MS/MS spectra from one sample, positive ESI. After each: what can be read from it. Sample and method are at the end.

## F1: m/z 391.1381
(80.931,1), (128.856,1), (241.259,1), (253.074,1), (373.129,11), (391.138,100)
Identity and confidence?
No annotation. It comes off at 1.8 min.

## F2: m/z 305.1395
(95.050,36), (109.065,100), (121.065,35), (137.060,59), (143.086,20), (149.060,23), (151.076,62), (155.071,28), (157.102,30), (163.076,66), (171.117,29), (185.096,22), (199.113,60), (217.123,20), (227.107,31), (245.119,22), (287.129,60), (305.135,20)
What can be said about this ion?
Small ions: 171.117 C13H15+, 157.102 C12H13+, 155.071 C8H11O3+, 151.076 C9H11O2+, 143.086 C11H11+, 137.060 C8H9O2+, 121.065 C8H9O+. It comes off at 1.7 min.

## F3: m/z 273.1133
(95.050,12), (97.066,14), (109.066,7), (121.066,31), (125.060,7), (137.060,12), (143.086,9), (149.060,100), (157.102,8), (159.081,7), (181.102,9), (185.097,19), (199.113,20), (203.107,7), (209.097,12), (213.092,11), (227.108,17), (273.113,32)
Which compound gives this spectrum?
Small ions: 137.060 C8H9O2+, 125.060 C7H9O2+. It comes off at 1.8 min.

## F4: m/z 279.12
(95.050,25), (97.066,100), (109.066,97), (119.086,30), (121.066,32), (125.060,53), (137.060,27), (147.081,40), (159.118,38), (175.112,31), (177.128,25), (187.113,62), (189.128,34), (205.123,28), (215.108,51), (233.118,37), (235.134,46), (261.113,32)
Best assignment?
Small ions: 137.060 C8H9O2+. It comes off at 1.8 min.

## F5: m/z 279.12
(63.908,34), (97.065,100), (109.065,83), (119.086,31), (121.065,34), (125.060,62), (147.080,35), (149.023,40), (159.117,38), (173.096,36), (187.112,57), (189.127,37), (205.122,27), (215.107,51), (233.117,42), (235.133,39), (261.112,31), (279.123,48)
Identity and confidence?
Small ions: 125.060 C7H9O2+, 121.065 C8H9O+, 119.086 C9H11+, 109.065 C7H9O+, 97.065 C6H9O+. It comes off at 1.8 min.

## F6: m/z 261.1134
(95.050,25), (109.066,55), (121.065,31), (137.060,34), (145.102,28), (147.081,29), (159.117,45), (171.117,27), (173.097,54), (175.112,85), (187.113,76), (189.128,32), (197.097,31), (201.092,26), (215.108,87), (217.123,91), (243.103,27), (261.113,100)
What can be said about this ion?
Small ions: 171.117 C13H15+, 137.060 C8H9O2+, 121.065 C8H9O+. It comes off at 1.8 min.

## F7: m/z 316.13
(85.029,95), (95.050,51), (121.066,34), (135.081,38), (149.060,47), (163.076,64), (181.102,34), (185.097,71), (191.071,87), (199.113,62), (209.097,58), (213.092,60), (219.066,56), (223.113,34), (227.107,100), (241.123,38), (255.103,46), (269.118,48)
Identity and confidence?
Likely calcium adduct ion: CaC12H24N2O5+. Confidence 0.57. It comes off at 1.8 min.

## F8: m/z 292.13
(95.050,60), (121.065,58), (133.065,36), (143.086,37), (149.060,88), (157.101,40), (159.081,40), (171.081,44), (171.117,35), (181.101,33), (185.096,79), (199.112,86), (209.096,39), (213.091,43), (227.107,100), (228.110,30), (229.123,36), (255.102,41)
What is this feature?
Small ions: 171.117 C13H15+, 157.101 C12H13+, 143.086 C11H11+, 121.065 C8H9O+, 95.050 C6H7O+. It comes off at 1.7 min.

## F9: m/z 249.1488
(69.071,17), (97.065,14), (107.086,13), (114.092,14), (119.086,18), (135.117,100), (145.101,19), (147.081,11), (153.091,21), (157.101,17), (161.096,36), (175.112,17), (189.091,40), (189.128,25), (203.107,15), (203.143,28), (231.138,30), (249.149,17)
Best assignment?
Small ions: 157.101 C12H13+, 135.117 C10H15+, 119.086 C9H11+, 114.092 C6H12NO+, 107.086 C8H11+, 97.065 C6H9O+. It comes off at 1.8 min.

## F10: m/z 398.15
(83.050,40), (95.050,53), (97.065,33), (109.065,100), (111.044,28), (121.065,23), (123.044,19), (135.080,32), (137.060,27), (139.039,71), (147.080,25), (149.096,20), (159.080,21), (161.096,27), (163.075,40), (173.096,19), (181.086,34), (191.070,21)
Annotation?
Small ions: 139.039 C7H7O3+, 135.080 C9H11O+, 123.044 C7H7O2+, 121.065 C8H9O+, 111.044 C6H7O2+, 109.065 C7H9O+, 97.065 C6H9O+, 95.050 C6H7O+, 83.050 C5H7O+. It comes off at 2.0 min.

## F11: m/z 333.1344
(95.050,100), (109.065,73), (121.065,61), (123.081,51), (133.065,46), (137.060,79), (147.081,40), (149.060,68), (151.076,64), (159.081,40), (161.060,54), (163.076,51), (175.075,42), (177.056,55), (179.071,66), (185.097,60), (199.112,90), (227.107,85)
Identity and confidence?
Small ions: 151.076 C9H11O2+, 137.060 C8H9O2+, 123.081 C8H11O+, 121.065 C8H9O+, 109.065 C7H9O+. It comes off at 1.7 min.

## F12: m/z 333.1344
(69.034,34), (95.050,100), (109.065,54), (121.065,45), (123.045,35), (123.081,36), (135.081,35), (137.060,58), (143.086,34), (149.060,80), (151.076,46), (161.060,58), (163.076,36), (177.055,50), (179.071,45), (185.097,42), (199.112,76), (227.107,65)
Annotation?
Small ions: 151.076 C9H11O2+, 143.086 C11H11+, 137.060 C8H9O2+, 135.081 C9H11O+, 123.081 C8H11O+, 123.045 C7H7O2+, 121.065 C8H9O+, 109.065 C7H9O+, 95.050 C6H7O+. It comes off at 1.8 min.

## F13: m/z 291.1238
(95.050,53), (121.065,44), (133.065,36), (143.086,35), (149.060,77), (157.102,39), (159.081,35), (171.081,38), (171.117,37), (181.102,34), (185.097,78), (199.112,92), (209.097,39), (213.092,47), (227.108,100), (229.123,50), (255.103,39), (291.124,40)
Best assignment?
Small ions: 171.117 C13H15+, 157.102 C12H13+, 143.086 C11H11+, 121.065 C8H9O+. It comes off at 1.8 min.

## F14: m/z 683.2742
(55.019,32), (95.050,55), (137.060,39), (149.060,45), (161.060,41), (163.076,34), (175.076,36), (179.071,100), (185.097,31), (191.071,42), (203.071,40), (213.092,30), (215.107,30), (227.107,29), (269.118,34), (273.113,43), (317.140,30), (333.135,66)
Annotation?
Small ions: 137.060 C8H9O2+. It comes off at 1.8 min.

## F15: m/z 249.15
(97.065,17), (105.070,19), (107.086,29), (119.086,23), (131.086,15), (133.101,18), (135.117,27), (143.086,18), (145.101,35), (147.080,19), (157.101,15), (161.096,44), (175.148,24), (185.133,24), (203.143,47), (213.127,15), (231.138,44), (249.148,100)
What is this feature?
Small ions: 157.101 C12H13+, 143.086 C11H11+, 135.117 C10H15+, 131.086 C10H11+, 119.086 C9H11+, 107.086 C8H11+, 105.070 C8H9+, 97.065 C6H9O+. It comes off at 1.9 min.

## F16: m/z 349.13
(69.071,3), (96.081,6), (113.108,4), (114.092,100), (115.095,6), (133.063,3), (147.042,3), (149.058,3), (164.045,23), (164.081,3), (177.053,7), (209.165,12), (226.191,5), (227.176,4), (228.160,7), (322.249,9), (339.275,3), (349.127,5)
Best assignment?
Small ions: 114.092 C6H12NO+, 96.081 C6H10N+. It comes off at 1.8 min.

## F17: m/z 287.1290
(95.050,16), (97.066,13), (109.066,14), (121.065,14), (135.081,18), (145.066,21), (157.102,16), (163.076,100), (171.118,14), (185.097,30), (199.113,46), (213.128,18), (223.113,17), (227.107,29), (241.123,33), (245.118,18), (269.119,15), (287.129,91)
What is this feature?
Small ions: 171.118 C13H15+, 157.102 C12H13+, 135.081 C9H11O+, 121.065 C8H9O+. It comes off at 1.8 min.

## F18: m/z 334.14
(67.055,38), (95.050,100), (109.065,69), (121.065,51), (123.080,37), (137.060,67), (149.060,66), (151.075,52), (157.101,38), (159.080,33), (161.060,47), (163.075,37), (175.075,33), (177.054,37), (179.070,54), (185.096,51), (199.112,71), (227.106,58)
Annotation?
Small ions: 157.101 C12H13+, 123.080 C8H11O+, 121.065 C8H9O+, 109.065 C7H9O+, 95.050 C6H7O+, 67.055 C5H7+. It comes off at 1.8 min.

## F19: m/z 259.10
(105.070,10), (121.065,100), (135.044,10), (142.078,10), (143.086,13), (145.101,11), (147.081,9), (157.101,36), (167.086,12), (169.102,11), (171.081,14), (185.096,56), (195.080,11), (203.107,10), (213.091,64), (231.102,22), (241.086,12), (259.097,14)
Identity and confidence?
Small ions: 169.102 C13H13+, 157.101 C12H13+, 143.086 C11H11+, 121.065 C8H9O+, 105.070 C8H9+. It comes off at 1.7 min.

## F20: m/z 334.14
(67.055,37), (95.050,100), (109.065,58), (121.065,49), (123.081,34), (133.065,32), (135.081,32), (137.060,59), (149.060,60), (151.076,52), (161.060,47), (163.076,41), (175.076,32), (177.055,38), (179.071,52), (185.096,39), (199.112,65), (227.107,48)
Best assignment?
Small ions: 151.076 C9H11O2+, 137.060 C8H9O2+, 135.081 C9H11O+, 123.081 C8H11O+, 121.065 C8H9O+, 109.065 C7H9O+. It comes off at 1.7 min.

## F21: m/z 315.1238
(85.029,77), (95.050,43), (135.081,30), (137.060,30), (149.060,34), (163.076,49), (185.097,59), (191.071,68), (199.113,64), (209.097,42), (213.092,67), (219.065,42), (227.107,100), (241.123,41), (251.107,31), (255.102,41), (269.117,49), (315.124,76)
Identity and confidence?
Small ions: 137.060 C8H9O2+, 135.081 C9H11O+. It comes off at 1.7 min.

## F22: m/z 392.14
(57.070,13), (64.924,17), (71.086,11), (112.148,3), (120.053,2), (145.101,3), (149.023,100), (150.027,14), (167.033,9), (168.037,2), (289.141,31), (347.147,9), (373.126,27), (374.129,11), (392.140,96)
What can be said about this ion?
Small ions: 71.086 C5H11+, 57.070 C4H9+. It comes off at 1.8 min.

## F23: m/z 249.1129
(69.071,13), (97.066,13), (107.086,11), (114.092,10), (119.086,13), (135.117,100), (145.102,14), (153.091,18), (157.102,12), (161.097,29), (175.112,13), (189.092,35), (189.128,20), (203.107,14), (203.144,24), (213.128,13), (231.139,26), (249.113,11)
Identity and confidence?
Small ions: 157.102 C12H13+, 153.091 C9H13O2+, 135.117 C10H15+, 119.086 C9H11+, 114.092 C6H12NO+. It comes off at 1.8 min.

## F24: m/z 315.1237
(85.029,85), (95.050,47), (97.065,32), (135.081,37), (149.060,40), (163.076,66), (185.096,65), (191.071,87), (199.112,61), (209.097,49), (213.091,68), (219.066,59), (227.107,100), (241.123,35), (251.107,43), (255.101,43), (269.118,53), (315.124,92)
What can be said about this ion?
Small ions: 135.081 C9H11O+, 97.065 C6H9O+, 95.050 C6H7O+, 85.029 C4H5O2+. It comes off at 1.8 min.

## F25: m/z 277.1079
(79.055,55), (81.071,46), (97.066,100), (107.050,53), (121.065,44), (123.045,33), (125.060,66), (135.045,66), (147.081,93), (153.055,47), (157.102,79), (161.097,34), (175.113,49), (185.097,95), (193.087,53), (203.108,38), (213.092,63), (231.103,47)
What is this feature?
Small ions: 157.102 C12H13+, 121.065 C8H9O+. It comes off at 1.7 min.

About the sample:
Source: Euphorbiaceae
MS platform: Q-Exactive Plus
Preparation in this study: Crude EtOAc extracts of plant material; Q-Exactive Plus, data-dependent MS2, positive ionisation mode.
Extract: ethyl acetate
Method: Q-Exactive Plus, ddMS2, positive mode
Setting: New Caledonia
Material: plant crude extract
Title: New Caledonian Euphorbiaceae part1
